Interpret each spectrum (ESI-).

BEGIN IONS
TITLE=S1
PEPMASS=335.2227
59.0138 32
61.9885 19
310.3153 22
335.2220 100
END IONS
Best ion formula, uncertain: C20H31O4-. RT = 74 s CE 30.

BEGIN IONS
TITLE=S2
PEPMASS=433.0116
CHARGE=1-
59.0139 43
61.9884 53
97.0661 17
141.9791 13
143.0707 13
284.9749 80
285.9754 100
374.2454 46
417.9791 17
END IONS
Formula: undetermined. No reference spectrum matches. RT = 73 s CE 30.

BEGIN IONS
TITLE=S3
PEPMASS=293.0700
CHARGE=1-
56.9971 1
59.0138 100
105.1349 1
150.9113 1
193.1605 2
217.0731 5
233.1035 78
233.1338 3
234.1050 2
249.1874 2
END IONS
Candidate ion formulas, none certain: C11H17O7S- 0.75. The first would be C11H18O7S as [M-H]-. If C11H17O7S-: main product ions: 233.1035 C10H17O6-, 59.0138 C2H3O2-. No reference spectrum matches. The spectrum may be mixed. RT = 74 s CE 30.

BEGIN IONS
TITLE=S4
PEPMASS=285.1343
59.0138 100 C2H3O2-
87.0085 47 C3H3O3-
97.0661 41 C6H9O-
111.1070 31
113.0606 36 C6H9O2-
267.1963 68
285.1364 35 precursor
END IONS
Best ion formula, uncertain: C14H21O6-. The spectrum may be mixed. RT = 75 s CE 30.

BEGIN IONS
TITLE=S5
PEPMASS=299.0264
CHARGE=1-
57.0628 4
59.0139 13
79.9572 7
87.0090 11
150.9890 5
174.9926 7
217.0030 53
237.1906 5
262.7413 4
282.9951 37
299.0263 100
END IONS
Formula: undetermined. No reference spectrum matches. The spectrum may be mixed. RT = 72 s CE 30.

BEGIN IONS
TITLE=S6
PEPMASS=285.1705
59.0138 100 C2H3O2-
78.9594 19
113.0610 35 C6H9O2-
202.9875 34
267.1601 24 C15H23O4- (loss of H2O)
267.1970 43
285.1704 30 precursor
END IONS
Best ion formula, uncertain: C15H25O5-. The spectrum may be mixed. RT = 72 s CE 30.

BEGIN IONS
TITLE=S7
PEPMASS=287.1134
59.0103 18
59.0138 100 C2H3O2-
87.0087 19 C3H3O3-
113.0611 11 C6H9O2-
115.0765 26 C6H11O2-
129.0916 69 C7H13O2-
199.0971 11 C10H15O4- (loss of C3H4O3)
287.1142 41 precursor
END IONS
Best ion formula, uncertain: C13H19O7-. The spectrum may be mixed. RT = 74 s CE 30.
Possible structures for C13H20O7 [M-H]- (probability): 10% CCCCCCC(=O)OCC(O)C1OC(=O)C(O)=C1O | 5% CCC(C)(C)CC(=O)OCC(O)C1OC(=O)C(O)=C1O | 4% CCCCCCC(=O)OCC(O)C1OC(=O)C(O)C1=O | 81% not listed

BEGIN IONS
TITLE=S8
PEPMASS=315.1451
59.0138 100 C2H3O2-
87.0087 24 C3H3O3-
89.0248 12 C3H5O3-
163.0339 17
197.8364 12
217.0736 26
315.1462 67 precursor
END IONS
Best ion formula, uncertain: C15H23O7-. A better scan would help confirm this. RT = 74 s CE 30.

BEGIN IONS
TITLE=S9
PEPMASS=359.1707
59.0138 100 C2H3O2-
87.0089 12 C3H3O3-
99.0458 9 C5H7O2-
299.0287 24
END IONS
Best ion formula, uncertain: C17H27O8-. A better scan would help confirm this. The spectrum may be mixed. RT = 74 s CE 30.

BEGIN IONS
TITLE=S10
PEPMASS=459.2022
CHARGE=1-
56.0391 38
59.0138 100 C2H3O2-
72.9932 84 C2HO3-
358.2777 41
END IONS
Best ion formula, uncertain: C25H31O8-. A better scan would help confirm this. RT = 75 s CE 30.

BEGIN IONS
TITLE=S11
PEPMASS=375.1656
59.0139 100 C2H3O2-
83.9331 9
87.0090 33 C3H3O3-
97.0661 10 C6H9O-
217.0036 20
284.9743 11
293.0695 17
315.1426 17
359.0133 23
END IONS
Best ion formula, uncertain: C17H27O9-. The spectrum may be mixed. RT = 72 s CE 30.

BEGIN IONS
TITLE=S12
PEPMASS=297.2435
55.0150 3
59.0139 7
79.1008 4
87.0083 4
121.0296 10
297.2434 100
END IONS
Ion formula C18H33O3-; adduct and structure open. RT = 74 s CE 30.

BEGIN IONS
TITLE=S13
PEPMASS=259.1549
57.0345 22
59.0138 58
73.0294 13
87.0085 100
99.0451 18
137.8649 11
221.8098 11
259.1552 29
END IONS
Formula: undetermined. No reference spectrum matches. The spectrum may be mixed. RT = 73 s CE 30.

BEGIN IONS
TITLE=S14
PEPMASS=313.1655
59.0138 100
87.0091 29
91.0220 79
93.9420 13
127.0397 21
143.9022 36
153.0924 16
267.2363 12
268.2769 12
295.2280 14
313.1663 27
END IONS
Ion formula C16H25O6-; adduct and structure open. A better scan would help confirm this. The spectrum may be mixed. RT = 73 s CE 30.

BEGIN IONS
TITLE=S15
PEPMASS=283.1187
57.0345 44 C3H5O-
59.0140 55 C2H3O2-
83.0499 71 C5H7O-
99.0448 55 C5H7O2-
201.0249 100
239.2032 36
271.1860 36
END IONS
Best ion formula, uncertain: C14H19O6-. A better scan would help confirm this. The spectrum may be mixed. RT = 74 s CE 30.

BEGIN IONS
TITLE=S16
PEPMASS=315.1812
57.0348 13 C3H5O-
59.0138 100 C2H3O2-
87.0088 28 C3H3O3-
138.0323 11 C7H6O3-•
163.0342 13
217.0733 15
315.1851 30
END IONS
Ion formula C16H27O6-; adduct and structure open. A better scan would help confirm this. The spectrum may be mixed. RT = 73 s CE 30.

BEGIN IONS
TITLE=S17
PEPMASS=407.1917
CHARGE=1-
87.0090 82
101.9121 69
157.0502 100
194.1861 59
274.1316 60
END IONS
Best ion formula, uncertain: C18H31O10-. Some main peaks are unassigned, so the spectrum may be mixed. RT = 76 s CE 30.

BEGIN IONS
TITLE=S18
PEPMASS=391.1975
59.0139 100 C2H3O2-
87.0091 55 C3H3O3-
358.9927 45
364.3880 21
373.0103 35
END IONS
Best ion formula, uncertain: C18H31O9-. A better scan would help confirm this. RT = 72 s CE 30.

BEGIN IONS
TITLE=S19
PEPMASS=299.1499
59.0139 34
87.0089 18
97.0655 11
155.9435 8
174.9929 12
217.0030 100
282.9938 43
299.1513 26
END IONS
Ion formula C15H23O6-; adduct and structure open. This ion alone may not settle the call. The spectrum may be mixed. RT = 74 s CE 30.

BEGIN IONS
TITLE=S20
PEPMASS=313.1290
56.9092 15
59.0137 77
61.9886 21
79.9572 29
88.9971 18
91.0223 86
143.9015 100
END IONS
Best ion formula, uncertain: C15H21O7-. A better scan would help confirm this. The spectrum may be mixed. RT = 75 s CE 30.

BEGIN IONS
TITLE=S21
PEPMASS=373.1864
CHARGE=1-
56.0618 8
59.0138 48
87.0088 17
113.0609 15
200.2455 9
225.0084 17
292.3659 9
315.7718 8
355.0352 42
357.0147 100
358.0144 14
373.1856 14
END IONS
Ion formula C18H29O8-; adduct and structure open. A better scan would help confirm this. Some main peaks are unassigned, so the spectrum may be mixed. The spectrum may be mixed. RT = 74 s CE 30.

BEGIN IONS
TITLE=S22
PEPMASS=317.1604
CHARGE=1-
57.0347 18 C3H5O-
59.0138 100 C2H3O2-
87.0086 26 C3H3O3-
97.0658 14 C6H9O-
99.0453 37 C5H7O2-
113.0608 17 C6H9O2-
164.9927 11
235.9738 44
257.1371 12
317.1591 25 precursor
END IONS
Best ion formula, uncertain: C15H25O7-. RT = 74 s CE 30.

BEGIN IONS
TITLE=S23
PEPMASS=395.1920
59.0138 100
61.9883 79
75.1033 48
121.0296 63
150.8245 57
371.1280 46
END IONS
Best ion formula, uncertain: C17H31O10-. This ion alone may not settle the call. The spectrum may be mixed. RT = 75 s CE 30.

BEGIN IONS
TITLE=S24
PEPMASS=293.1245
56.9470 2
57.9626 2
59.0138 100 C2H3O2-
86.0562 2
86.1058 2
137.9280 2
193.1607 6
217.0732 5
221.1559 4
233.1037 79 C10H17O6- (loss of C2H4O2)
234.1069 2
236.1059 3
END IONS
Best ion formula, uncertain: C12H21O8-. This ion alone may not settle the call. The spectrum may be mixed. RT = 72 s CE 30.

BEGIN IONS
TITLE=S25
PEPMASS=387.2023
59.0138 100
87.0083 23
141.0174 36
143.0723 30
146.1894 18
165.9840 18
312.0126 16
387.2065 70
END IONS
Formula: undetermined. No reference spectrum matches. The spectrum may be mixed. RT = 73 s CE 30.

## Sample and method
Sample origin: Caenorhabditis elegans
Acquired on: Thermo Orbitrap ID-X Tribrid
Preparation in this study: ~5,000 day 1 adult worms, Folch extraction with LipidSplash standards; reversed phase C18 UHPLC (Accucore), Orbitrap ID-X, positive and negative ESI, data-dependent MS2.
Run details: medium: NGM plates with OP50, 51 mM NaCl; genotype: osm-8(dr170) ptr-23(dr180) double mutant; method: negative mode lipidomics, C18; time: day 1 adult; material: whole worms (day 1 adults)
Dataset: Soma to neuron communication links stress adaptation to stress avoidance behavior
